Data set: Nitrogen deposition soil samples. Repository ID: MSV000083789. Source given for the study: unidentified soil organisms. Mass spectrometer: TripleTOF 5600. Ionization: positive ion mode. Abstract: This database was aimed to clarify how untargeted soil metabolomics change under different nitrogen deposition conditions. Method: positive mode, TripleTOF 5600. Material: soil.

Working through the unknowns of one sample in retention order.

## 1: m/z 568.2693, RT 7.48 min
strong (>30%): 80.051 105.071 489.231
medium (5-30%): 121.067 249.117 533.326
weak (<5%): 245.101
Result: By mass alone: 105.071 C8H9+, 80.051 C5H6N+. Formula candidates: C35H38NO6+ 0.26. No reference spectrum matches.

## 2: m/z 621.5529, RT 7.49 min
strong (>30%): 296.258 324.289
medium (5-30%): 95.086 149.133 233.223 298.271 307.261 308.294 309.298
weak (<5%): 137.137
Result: By mass alone: 149.133 C11H17+, 95.086 C7H11+. No formula scored well. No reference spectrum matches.

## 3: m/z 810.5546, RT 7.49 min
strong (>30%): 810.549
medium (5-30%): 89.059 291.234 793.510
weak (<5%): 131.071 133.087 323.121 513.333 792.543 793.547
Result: Mass differences fit H2O to 792.543. By mass alone: 89.059 C4H9O2+. No formula scored well. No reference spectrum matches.

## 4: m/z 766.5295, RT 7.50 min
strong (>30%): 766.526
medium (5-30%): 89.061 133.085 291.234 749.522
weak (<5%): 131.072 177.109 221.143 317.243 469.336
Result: Peaks explained: 469.336 C23H49O9+, 291.234 C19H31O2+, 133.085 C6H13O3+, 89.061 C4H9O2+. Best ion formula, uncertain: C39H76NO13+. (p = 0.53).
Possible structures for C39H72O13 [M+NH4]+ (probability): CCCCCCCCCc1ccc(OCCOCCOCCOCCOCCOCCOCCOCCOCCOCCOCCOCCO)cc1 0.45; none of these 0.55

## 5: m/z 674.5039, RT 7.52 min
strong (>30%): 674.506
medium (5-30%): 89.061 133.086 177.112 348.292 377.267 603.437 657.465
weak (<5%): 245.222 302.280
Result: Best ion formula, uncertain: C33H72NO12+. A better scan would help confirm this.

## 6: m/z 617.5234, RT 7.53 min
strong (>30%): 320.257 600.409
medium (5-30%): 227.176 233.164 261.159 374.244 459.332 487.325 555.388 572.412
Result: Best ion formula, uncertain: C36H70N2NaO4+. (p = 0.73)

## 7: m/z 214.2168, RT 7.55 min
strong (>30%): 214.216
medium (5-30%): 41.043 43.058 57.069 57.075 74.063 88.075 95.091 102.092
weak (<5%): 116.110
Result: Fragment formulas: 102.092 C5H12NO+, 88.075 C4H10NO+, 57.069 C4H9+. Tentatively Tridecanamide, CCCCCCCCCCCCC(N)=O or a related isomer (C13H27NO, [M+H]+).

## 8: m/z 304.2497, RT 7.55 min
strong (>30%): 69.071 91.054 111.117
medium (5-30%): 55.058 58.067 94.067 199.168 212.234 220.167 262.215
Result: Fragment formulas: 111.117 C8H15+, 91.054 C7H7+, 69.071 C5H9+. Likely 2,2,4-Trimethyl-1,3-pentadienol diisobutyrate, CC(C)C(=O)OCC(C)(C)C(OC(=O)C(C)C)C(C)C (C16H30O4, [M+NH4]+). (p = 0.86).
Possible structures for C16H30O4 [M+NH4]+ (probability): 2,2,4-Trimethyl-1,3-pentadienol diisobutyrate, CC(C)C(=O)OCC(C)(C)C(OC(=O)C(C)C)C(C)C 0.86; none of these 0.14

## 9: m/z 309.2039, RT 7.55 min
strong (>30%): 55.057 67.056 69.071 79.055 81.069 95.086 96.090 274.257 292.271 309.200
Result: Composition C16H30NaO4+; not identified further. Another ion of the same compound would help confirm this.

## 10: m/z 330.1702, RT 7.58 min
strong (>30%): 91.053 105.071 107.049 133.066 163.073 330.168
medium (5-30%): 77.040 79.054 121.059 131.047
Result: Tentatively c1cc(OCC2CO2)ccc1Cc1ccc(OCC2CO2)cc1 or a related isomer (C19H20O4, [M+NH4]+). Class: Benzene and substituted derivatives. (p = 0.55).
Possible structures for C19H20O4 [M+NH4]+ (probability): c1cc(OCC2CO2)ccc1Cc1ccc(OCC2CO2)cc1 0.29; c1ccc(OCC2CO2)c(Cc2ccccc2OCC2CO2)c1 0.12; c1ccc(OCC2CO2)c(Cc2ccc(OCC3CO3)cc2)c1 0.07; none of these 0.52

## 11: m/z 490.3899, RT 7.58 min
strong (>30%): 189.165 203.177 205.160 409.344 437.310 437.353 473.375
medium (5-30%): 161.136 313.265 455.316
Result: Fragment formulas: 409.344 C29H45O+, 205.160 C14H21O+, 189.165 C14H21+. Composition C30H52NO4+; not identified further.

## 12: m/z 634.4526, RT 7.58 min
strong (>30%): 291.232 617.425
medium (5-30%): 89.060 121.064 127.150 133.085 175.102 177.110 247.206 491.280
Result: Mass differences fit NH3 to 617.425. Fragments: 617.425 C33H61O10+, 291.232 C19H31O2+. [M+NH4]+ of C33H60O10; best candidate, uncertain: Nonoxynol-9, CCCCCCCCCc1ccc(OCCOCCOCCOCCOCCOCCOCCOCCOCCO)cc1. Class: Phenol ethers. (p = 0.64).
Possible structures for C33H60O10 [M+NH4]+ (probability): Nonoxynol-9, CCCCCCCCCc1ccc(OCCOCCOCCOCCOCCOCCOCCOCCOCCO)cc1 0.64; CCCCCCC(C)(C)c1ccc(OCCOCCOCCOCCOCCOCCOCCOCCOCCO)cc1 0.07; CCC(C)CCC(CC)c1ccc(OCCOCCOCCOCCOCCOCCOCCOCCOCCO)cc1 0.06; CCC(C)CC(C)(CC)c1ccc(OCCOCCOCCOCCOCCOCCOCCOCCOCCO)cc1 0.04; none of these 0.19

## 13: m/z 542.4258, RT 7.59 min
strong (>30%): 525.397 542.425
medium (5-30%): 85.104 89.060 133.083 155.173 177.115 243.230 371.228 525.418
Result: Mass differences fit NH3 to 525.397. Ion C27H60NO9+, likely [M+NH4]+ of C27H56O9; structure open. Class: Organooxygen compounds. A better scan would help confirm this. (p = 0.92).
Possible structures for C27H56O9 [M+NH4]+ (probability): CCCCCCCCCCCOCCOCCOCCOCCOCCOCCOCCOCCO 0.45; none of these 0.55

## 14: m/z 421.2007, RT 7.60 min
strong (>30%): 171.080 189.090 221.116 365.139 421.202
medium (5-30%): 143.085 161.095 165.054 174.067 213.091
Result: Mass differences fit C4H8 to 365.139. Fragment formulas: 365.139 C22H21O5+, 221.116 C13H17O3+, 189.090 C12H13O2+, 171.080 C12H11O+. Ion C26H29O5+, likely [M+H]+ of C26H28O5; structure open. Class: Isoflavonoids. (p = 0.81).
Possible structures for C26H28O5 [M+H]+ (probability): Kanzonol F, COc1c(CC=C(C)C)c(O)cc2c1C1Oc3cc4c(cc3C1CO2)C=CC(C)(C)O4 0.07; COc1c(CC=C(C)C)c(O)cc2c1C1Oc3c(ccc4c3C=CC(C)(C)O4)C1CO2 0.05; COc1c2c(cc3c1C1Oc4cc5c(cc4C1CO3)C=CC(C)(C)O5)OC(C)(C)CC2 (in silico) 0.04; none of these 0.84

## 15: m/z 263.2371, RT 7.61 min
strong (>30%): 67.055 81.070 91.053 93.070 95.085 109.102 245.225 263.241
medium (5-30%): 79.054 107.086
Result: Formula candidates: C18H31O+ 0.96. Under C18H31O+: fragments: 245.225 C18H29+, 109.102 C8H13+, 95.085 C7H11+, 91.053 C7H7+, 81.070 C6H9+, 67.055 C5H7+. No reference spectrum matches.

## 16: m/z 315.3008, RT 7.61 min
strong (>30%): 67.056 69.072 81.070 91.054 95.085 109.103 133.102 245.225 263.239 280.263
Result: Mass differences fit H2O + NH3 to 280.263. Best ion formula, uncertain: C18H39N2O2+. Another ion of the same compound would help confirm this. (p = 0.90)

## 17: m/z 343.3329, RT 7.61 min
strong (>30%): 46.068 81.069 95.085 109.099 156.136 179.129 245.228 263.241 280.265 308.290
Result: No formula scored well. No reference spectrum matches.

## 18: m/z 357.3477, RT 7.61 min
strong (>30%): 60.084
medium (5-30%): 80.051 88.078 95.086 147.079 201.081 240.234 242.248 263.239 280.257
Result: Best ion formula, uncertain: C21H45N2O2+. A better scan would help confirm this. Some main peaks are unassigned, so the spectrum may be mixed.

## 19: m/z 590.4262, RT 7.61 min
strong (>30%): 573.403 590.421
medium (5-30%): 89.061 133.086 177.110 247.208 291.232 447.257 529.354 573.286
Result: Mass differences fit NH3 to 573.403. Fragment formulas: 573.403 C31H57O9+, 447.257 C22H39O9+, 291.232 C19H31O2+, 247.208 C17H27O+. Tentatively CCCCCCCCCc1ccc(OCCOCCOCCOCCOCCOCCOCCOCCO)cc1 or a related isomer (C31H56O9, [M+NH4]+). (p = 0.52).
Possible structures for C31H56O9 [M+NH4]+ (probability): CCCCCCCCCc1ccc(OCCOCCOCCOCCOCCOCCOCCOCCO)cc1 0.43; CCCCCCC(C)(C)c1ccc(OCCOCCOCCOCCOCCOCCOCCOCCO)cc1 0.11; CCCCC(CCCC)c1ccc(OCCOCCOCCOCCOCCOCCOCCOCCO)cc1 0.04; CCC(C)CCC(CC)c1ccc(OCCOCCOCCOCCOCCOCCOCCOCCO)cc1 0.04; none of these 0.38

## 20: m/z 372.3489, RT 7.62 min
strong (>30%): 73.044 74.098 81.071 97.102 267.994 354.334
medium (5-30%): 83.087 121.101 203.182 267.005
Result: Peaks explained: 354.334 C22H44NO2+, 121.101 C9H13+, 97.102 C7H13+, 81.071 C6H9+. Best ion formula, uncertain: C22H46NO3+. Some main peaks are unassigned, so the spectrum may be mixed.

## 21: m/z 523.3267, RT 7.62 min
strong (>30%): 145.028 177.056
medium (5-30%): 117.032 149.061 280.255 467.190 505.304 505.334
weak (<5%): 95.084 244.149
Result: Composition C29H47O8+; not identified further. Class: Cinnamic acids and derivatives. A better scan would help confirm this. (p = 0.95).
Possible structures for C29H46O8 [M+H]+ (probability): COc1cc(C=CC(=O)OCCCCCCCCCCCCCCCC(=O)OC(CO)CO)ccc1O 0.13; COc1cc(C=CC(=O)OCCCCCCCCCCCCCCCC(=O)OCC(O)CO)ccc1O (in silico) 0.06; none of these 0.81

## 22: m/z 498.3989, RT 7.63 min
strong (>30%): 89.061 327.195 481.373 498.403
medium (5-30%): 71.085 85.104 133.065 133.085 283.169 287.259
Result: Mass differences fit NH3 to 481.373. Fragment formulas: 481.373 C25H53O8+, 133.085 C6H13O3+, 89.061 C4H9O2+. Tentatively CCCCCCCCCCCOCCOCCOCCOCCOCCOCCOCCO or a related isomer (C25H52O8, [M+NH4]+). Class: Organooxygen compounds. (p = 0.50).
Possible structures for C25H52O8 [M+NH4]+ (probability): CCCCCCCCCCCOCCOCCOCCOCCOCCOCCOCCO 0.50; none of these 0.50

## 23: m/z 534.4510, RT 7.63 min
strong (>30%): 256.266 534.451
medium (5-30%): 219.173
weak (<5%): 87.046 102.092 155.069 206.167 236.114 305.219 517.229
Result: Fragments: 256.266 C16H34NO+, 219.173 C15H23O+, 102.092 C5H12NO+. Best ion formula, uncertain: C33H60NO4+. (p = 0.52).
Possible structures for C33H59NO4 [M+H]+ (probability): CCCCCCCCCCCCN(CCO)CCOC(=O)CCc1cc(C(C)(C)C)c(O)c(C(C)(C)C)c1 (in silico) 0.13; none of these 0.87

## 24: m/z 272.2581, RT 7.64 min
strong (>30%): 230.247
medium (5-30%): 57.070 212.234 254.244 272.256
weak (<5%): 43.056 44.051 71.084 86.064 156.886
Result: Mass differences fit C2H2O to 230.247. Ion C16H34NO2+, likely [M+H]+ of C16H33NO2; structure open. A better scan would help confirm this. (p = 0.86).
Possible structures for C16H33NO2 [M+H]+ (probability): N-dodecyl-N-(2-hydroxyethyl)acetamide, CCCCCCCCCCCCN(CCO)C(C)=O 0.21; CCCCCCCCCCCCNCCOC(C)=O (in silico) 0.04; none of these 0.75

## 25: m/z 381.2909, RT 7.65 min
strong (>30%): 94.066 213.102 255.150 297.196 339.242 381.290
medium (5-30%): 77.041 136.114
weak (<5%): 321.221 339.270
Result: Mass differences fit C3H6 to 339.242. Fragments: 339.242 C22H31N2O+, 297.196 C19H25N2O+, 255.150 C16H19N2O+. Tentatively 1,3-bis[2,6-di(propan-2-yl)phenyl]urea, CC(C)c1cccc(C(C)C)c1NC(=O)Nc1c(C(C)C)cccc1C(C)C or a related isomer (C25H36N2O, [M+H]+). Class: Benzene and substituted derivatives. (p = 0.52).
Possible structures for C25H36N2O [M+H]+ (probability): 1,3-bis[2,6-di(propan-2-yl)phenyl]urea, CC(C)c1cccc(C(C)C)c1NC(=O)Nc1c(C(C)C)cccc1C(C)C 0.37; none of these 0.63

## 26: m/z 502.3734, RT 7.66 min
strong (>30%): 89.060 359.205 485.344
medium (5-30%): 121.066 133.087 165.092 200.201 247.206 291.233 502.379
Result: Mass differences fit NH3 to 485.344. Main product ions: 485.344 C27H49O7+, 359.205 C18H31O7+, 247.206 C17H27O+, 165.092 C10H13O2+. Ion C27H52NO7+, likely [M+NH4]+ of C27H48O7; structure open. Class: Benzene and substituted derivatives. (p = 0.87).
Possible structures for C27H48O7 [M+NH4]+ (probability): CCCCCCC(C)(C)c1ccc(OCCOCCOCCOCCOCCOCCO)cc1 0.13; CCCCCCCCCc1ccc(OCCOCCOCCOCCOCCOCCO)cc1 0.12; none of these 0.75

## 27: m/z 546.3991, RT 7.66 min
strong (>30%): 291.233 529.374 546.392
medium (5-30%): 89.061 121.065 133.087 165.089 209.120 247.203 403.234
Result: Mass differences fit NH3 to 529.374. By mass alone: 89.061 C4H9O2+. No formula scored well. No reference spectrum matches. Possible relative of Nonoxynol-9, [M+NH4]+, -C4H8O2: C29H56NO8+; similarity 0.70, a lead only.

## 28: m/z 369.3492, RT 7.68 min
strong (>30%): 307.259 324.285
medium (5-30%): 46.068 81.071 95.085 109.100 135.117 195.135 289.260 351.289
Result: Composition C22H45N2O2+; not identified further. A better scan would help confirm this. Some main peaks are unassigned, so the spectrum may be mixed.

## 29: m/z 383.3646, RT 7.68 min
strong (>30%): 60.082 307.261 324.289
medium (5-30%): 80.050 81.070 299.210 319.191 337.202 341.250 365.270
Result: Mass differences fit C3H9N to 324.289. By mass alone: 81.070 C6H9+, 80.050 C5H6N+, 60.082 C3H10N+. Formula candidates: C23H47N2O2+ 0.17. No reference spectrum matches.

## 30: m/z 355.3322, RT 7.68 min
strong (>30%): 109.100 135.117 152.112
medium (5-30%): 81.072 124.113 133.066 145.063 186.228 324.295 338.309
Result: By mass alone: 135.117 C10H15+, 124.113 C8H14N+. No formula scored well. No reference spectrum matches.

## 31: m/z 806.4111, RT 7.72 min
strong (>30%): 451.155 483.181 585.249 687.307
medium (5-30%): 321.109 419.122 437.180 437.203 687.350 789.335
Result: Fragment formulas: 585.249 C35H37O8+, 483.181 C30H27O6+. Best ion formula, uncertain: C45H60NO12+. (p = 0.53)

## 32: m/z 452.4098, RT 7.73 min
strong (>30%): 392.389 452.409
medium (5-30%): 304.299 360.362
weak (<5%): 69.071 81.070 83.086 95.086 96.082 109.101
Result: Mass differences fit C2H4O2 to 392.389. Ion C28H54NO3+, likely [M+H]+ of C28H53NO3; structure open. (p = 0.74)

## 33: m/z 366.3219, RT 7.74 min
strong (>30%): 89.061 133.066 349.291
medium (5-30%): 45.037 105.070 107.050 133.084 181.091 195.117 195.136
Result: Composition C19H44NO5+; not identified further. A better scan would help confirm this.

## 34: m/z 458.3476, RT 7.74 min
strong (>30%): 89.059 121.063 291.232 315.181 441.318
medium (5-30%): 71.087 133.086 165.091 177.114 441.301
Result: Peaks explained: 441.318 C25H45O6+, 315.181 C16H27O6+, 165.091 C10H13O2+. Tentatively CCCCCCCCCc1ccc(OCCOCCOCCOCCOCCO)cc1 or a related isomer (C25H44O6, [M+NH4]+). Class: Benzene and substituted derivatives. (p = 0.51).
Possible structures for C25H44O6 [M+NH4]+ (probability): CCCCCCC(C)(C)c1ccc(OCCOCCOCCOCCOCCO)cc1 0.28; CCCCCCCCCc1ccc(OCCOCCOCCOCCOCCO)cc1 0.14; none of these 0.58
